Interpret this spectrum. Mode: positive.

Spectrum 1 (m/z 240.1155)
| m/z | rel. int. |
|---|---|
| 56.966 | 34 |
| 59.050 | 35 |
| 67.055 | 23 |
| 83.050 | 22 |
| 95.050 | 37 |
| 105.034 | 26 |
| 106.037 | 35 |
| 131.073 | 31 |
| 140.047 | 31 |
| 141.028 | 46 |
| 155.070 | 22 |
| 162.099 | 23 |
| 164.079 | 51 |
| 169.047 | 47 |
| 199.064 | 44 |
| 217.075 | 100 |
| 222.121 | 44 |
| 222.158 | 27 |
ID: Low-mass fragments fit 83.050 C5H7O+, 67.055 C5H7+, 59.050 C3H7O+. It comes off at 177 s.

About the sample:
Source given for the study: chemicals
Mass spectrometer: Q Exactive Plus
Run details: time: 20160 min; setting: Metal surface; dose: 0.001 uM; material: hydroxybupropion
Title: Swabbing Project Massive Documents data
MassIVE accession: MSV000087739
